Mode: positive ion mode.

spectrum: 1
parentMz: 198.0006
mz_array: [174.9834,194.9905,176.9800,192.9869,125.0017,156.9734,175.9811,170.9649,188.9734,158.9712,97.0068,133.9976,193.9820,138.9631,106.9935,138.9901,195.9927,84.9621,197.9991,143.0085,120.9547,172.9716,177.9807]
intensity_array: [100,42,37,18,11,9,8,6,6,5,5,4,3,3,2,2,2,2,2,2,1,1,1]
Likely inorganic or metal-containing ion. Confidence 0.80. RT 201 s.

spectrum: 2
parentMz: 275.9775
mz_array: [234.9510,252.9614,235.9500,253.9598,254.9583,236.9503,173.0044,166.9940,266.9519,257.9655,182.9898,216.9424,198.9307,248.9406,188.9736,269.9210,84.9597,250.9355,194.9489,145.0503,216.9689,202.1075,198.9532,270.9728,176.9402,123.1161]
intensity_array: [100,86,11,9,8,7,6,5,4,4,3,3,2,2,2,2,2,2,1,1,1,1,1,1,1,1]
Likely inorganic or metal-containing ion. Confidence 0.80. RT 201 s.

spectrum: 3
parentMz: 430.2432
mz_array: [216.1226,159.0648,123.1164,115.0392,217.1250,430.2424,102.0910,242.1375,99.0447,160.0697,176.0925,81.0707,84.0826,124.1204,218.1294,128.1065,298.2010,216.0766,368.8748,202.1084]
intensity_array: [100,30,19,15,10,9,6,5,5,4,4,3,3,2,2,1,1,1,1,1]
[M+H]+ of C21H35NO8, probably COC(=O)CCC(=O)OCCN1C(C)(C)CC(OC(=O)CCC(=O)OC)CC1(C)C. Likely class: Carboxylic acids and derivatives. Confidence 0.78. RT 202 s.
Peak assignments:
  430.2424: C21H36NO8+ (precursor)
  242.1375: C12H20NO4+
  216.1226: C10H18NO4+
  176.0925: C7H14NO4+
  159.0648: C7H11O4+
  123.1164: C9H15+
  115.0392: C5H7O3+
  102.0910: C5H12NO+
  99.0447: C5H7O2+
Possible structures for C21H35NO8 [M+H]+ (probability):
  COC(=O)CCC(=O)OCCN1C(C)(C)CC(OC(=O)CCC(=O)OC)CC1(C)C (78%)
  something else (22%)

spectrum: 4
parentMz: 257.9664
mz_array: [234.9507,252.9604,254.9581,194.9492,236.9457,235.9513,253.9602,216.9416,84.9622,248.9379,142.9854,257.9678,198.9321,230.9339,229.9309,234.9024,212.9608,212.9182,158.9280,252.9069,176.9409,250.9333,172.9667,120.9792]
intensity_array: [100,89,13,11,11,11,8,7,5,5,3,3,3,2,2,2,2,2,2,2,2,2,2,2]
Likely inorganic or metal-containing ion. Confidence 0.80. RT 206 s.

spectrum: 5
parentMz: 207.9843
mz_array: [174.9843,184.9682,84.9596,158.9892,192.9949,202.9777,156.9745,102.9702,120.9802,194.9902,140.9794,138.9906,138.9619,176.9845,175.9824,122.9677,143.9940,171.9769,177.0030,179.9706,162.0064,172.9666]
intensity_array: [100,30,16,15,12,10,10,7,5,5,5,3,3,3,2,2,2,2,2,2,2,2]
Likely inorganic or metal-containing ion. Confidence 0.80. RT 209 s.

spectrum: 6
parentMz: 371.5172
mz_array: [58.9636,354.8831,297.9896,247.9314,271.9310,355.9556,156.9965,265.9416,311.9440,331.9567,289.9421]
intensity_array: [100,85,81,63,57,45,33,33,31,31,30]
Likely inorganic or metal-containing ion. Confidence 0.80. RT 209 s.

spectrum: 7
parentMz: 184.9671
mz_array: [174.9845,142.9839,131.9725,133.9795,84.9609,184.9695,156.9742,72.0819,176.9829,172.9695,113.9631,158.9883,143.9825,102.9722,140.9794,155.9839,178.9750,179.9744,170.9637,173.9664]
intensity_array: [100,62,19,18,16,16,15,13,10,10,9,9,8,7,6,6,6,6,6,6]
Likely inorganic or metal-containing ion. Confidence 0.80. RT 216 s.

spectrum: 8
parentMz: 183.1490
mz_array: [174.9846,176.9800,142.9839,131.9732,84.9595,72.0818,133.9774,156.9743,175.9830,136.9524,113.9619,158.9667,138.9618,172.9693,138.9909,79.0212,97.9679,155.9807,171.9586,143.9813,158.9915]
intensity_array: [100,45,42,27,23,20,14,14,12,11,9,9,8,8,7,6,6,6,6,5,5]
Best ion formula, uncertain: C10H19N2O+. This scan alone may not settle the call. Some main peaks are unassigned, so the spectrum may be mixed. RT 219 s.

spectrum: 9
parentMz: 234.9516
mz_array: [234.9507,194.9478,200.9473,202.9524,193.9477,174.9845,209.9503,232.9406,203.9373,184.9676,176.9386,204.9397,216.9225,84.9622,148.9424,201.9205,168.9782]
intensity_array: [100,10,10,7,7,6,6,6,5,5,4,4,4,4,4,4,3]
Likely inorganic or metal-containing ion. This scan alone may not settle the call. Confidence 0.78. RT 221 s.

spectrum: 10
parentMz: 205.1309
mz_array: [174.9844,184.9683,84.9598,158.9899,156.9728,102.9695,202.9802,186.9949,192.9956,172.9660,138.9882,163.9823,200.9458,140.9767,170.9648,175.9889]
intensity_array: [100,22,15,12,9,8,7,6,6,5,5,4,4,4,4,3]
Likely inorganic or metal-containing ion. Confidence 0.80. RT 225 s.

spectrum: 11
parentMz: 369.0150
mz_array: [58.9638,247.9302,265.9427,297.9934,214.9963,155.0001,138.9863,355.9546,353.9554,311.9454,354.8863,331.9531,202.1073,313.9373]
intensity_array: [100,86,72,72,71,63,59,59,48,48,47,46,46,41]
Likely inorganic or metal-containing ion. Confidence 0.80. RT 229 s.

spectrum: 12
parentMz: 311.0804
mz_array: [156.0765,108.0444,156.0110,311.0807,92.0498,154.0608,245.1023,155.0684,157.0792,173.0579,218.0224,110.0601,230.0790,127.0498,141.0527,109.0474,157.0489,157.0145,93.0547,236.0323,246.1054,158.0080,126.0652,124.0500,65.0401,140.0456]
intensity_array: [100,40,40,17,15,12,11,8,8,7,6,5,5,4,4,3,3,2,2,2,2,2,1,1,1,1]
[M+H]+ of C12H14N4O4S, probably Sulfadimethoxine, COc1cc(NS(=O)(=O)c2ccc(N)cc2)nc(OC)n1. Likely class: Benzene and substituted derivatives. Confidence 0.79. RT 230 s.
Peak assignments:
  311.0807: C12H15N4O4S+ (precursor)
  245.1023: C12H13N4O2+
  218.0224: C6H8N3O4S+
  156.0765: C6H10N3O2+
  156.0110: C6H6NO2S+
  154.0608: C6H8N3O2+
  127.0498: C5H7N2O2+
  110.0601: C6H8NO+
  108.0444: C6H6NO+
  92.0498: C6H6N+
Possible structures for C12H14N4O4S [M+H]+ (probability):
  Sulfadimethoxine, COc1cc(NS(=O)(=O)c2ccc(N)cc2)nc(OC)n1 (79%)
  sulphamoprine, COc1cc(OC)nc(NS(=O)(=O)c2ccc(N)cc2)n1 (9%)
  Sulfadoxine, COc1ncnc(NS(=O)(=O)c2ccc(N)cc2)c1OC (5%)
  something else (7%)

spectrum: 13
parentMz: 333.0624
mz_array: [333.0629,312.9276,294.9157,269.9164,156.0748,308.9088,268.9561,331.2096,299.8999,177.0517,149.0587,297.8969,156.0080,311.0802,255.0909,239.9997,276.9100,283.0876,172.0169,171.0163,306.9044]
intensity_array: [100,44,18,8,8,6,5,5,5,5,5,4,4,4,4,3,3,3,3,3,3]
Composition C12H14N4NaO4S+; not identified further. This ion alone may not settle the call. RT 230 s.

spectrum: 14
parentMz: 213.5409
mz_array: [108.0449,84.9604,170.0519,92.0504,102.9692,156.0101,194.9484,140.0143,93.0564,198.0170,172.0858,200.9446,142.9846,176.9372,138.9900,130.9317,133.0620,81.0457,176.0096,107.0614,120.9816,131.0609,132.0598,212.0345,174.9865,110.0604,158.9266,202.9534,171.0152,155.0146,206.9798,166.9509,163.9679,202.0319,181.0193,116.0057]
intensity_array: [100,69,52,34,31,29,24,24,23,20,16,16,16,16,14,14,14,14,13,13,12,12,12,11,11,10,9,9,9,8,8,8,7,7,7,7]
No annotation. RT 232 s.

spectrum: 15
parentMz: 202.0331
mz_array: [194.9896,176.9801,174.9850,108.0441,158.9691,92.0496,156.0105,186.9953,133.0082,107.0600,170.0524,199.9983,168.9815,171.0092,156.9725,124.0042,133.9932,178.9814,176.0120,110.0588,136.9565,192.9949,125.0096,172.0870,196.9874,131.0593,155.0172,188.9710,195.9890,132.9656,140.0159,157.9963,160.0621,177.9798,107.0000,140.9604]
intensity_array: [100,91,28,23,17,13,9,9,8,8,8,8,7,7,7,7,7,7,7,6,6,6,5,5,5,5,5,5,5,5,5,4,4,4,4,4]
Likely inorganic or metal-containing ion. Confidence 0.80. RT 232 s.

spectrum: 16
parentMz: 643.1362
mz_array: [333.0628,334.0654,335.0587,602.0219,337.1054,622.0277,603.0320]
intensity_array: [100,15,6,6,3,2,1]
Best ion formula, uncertain: C24H28N8NaO8S2+. Confidence 0.79. RT 233 s.

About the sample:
Organism or sample type: Mus musculus
Mass spectrometer: impact
Preparation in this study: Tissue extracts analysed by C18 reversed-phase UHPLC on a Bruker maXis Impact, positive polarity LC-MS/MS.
This injection: method: C18 RP-UHPLC positive maXis Impact; treatment: GBS colonization; material: vagina
Tags: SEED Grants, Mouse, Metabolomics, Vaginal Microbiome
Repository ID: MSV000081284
